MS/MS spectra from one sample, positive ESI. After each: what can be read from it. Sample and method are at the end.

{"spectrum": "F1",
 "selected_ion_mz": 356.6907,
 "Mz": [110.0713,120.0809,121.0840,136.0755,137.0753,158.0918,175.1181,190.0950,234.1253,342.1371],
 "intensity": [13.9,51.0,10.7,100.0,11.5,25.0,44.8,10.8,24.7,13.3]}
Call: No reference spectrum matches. No formula scored well. Fragments with one fitting formula: 120.0809 C8H10N+. Commonly read as 120.0809 (phenylalanine immonium), though other structures fit. Eluted at 192 s.

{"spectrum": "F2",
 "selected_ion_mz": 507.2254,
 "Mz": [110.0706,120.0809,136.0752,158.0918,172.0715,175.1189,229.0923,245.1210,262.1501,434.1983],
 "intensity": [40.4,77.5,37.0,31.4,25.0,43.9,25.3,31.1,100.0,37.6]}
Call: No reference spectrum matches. No formula scored well. Fragments with one fitting formula: 120.0809 C8H10N+. Commonly read as 120.0809 (phenylalanine immonium), though other structures fit. Eluted at 199 s.

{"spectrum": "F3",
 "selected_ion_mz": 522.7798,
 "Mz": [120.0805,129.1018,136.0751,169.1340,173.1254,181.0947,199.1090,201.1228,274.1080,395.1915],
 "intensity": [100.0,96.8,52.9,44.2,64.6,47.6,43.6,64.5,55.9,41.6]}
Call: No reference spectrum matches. No formula scored well. Fragments with one fitting formula: 169.1340 C9H17N2O+, 120.0805 C8H10N+. Commonly read as 120.0805 (phenylalanine immonium), though other structures fit. Eluted at 191 s.

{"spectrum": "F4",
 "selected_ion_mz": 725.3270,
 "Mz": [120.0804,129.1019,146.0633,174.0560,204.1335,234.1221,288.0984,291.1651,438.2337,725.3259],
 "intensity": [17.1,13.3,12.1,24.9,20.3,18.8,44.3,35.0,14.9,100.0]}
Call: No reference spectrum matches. No formula scored well. Fragments with one fitting formula: 120.0804 C8H10N+. Commonly read as 120.0804 (phenylalanine immonium), though other structures fit. Eluted at 209 s.

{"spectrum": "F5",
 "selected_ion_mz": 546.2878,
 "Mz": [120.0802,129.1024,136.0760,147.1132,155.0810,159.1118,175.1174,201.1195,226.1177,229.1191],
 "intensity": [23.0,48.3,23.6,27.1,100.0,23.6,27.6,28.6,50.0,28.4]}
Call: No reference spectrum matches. No formula scored well. Fragments with one fitting formula: 136.0760 C8H10NO+, 120.0802 C8H10N+. Commonly read as 136.0760 (tyrosine immonium), 120.0802 (phenylalanine immonium), though other structures fit. Eluted at 208 s.

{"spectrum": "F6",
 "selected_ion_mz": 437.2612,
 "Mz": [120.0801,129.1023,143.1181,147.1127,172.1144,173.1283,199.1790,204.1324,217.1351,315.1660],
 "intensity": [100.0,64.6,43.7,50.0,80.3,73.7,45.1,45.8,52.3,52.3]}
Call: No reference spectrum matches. No formula scored well. Fragments with one fitting formula: 120.0801 C8H10N+. Commonly read as 120.0801 (phenylalanine immonium), though other structures fit. Eluted at 212 s.

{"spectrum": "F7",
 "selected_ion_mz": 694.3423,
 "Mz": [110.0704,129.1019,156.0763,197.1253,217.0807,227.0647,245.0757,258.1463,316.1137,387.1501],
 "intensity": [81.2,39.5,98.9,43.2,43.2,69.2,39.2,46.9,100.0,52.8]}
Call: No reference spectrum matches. No formula scored well. Eluted at 214 s.

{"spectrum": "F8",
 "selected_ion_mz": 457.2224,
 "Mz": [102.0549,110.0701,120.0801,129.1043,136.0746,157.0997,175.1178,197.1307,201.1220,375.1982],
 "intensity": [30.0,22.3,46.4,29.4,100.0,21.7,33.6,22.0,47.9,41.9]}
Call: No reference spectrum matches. No formula scored well. Fragments with one fitting formula: 120.0801 C8H10N+, 102.0549 C4H8NO2+. Commonly read as 120.0801 (phenylalanine immonium), though other structures fit. Eluted at 197 s.

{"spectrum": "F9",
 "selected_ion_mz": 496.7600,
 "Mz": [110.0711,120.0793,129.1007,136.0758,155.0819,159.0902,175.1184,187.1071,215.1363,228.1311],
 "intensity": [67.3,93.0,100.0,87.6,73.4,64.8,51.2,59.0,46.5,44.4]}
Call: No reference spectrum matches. No formula scored well. Eluted at 210 s.

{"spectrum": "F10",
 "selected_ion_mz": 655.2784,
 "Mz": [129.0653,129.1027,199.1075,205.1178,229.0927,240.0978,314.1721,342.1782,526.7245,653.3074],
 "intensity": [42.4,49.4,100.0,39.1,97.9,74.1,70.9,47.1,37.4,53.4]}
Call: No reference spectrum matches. No formula scored well. Fragments with one fitting formula: 129.0653 C5H9N2O2+. Eluted at 195 s.

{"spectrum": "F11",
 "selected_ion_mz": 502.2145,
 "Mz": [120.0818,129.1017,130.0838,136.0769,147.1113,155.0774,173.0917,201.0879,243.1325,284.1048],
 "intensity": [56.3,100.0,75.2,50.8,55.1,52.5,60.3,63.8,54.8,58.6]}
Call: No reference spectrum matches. No formula scored well. Fragments with one fitting formula: 120.0818 C8H10N+. Commonly read as 120.0818 (phenylalanine immonium), though other structures fit. Eluted at 204 s.

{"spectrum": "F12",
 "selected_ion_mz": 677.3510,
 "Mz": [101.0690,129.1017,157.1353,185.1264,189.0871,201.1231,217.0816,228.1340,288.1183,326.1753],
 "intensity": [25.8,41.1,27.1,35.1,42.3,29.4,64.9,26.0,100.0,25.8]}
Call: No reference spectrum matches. No formula scored well. Eluted at 211 s.

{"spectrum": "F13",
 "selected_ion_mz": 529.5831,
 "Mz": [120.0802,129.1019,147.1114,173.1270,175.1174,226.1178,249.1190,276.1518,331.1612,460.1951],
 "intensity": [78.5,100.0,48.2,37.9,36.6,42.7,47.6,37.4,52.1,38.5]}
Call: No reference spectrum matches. No formula scored well. Fragments with one fitting formula: 147.1114 C6H15N2O2+, 120.0802 C8H10N+. Commonly read as 120.0802 (phenylalanine immonium), though other structures fit. Eluted at 199 s.

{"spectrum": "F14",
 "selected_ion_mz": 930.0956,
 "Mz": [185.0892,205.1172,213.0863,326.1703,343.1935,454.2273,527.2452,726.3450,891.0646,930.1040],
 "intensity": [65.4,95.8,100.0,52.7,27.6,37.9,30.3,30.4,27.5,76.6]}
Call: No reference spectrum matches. No formula scored well. Eluted at 204 s.

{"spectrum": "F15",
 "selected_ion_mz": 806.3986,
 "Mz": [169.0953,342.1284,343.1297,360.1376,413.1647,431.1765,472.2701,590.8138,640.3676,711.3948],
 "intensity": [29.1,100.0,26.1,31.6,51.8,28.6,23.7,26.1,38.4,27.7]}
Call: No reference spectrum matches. No formula scored well. Eluted at 194 s.

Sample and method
Species: Mus musculus
MS platform: maXis
Study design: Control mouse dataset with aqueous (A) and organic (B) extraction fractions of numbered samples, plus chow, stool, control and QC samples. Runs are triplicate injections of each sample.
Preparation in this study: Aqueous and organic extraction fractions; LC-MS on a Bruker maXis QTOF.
This injection: extract: aqueous
Dataset: Mouse dataset
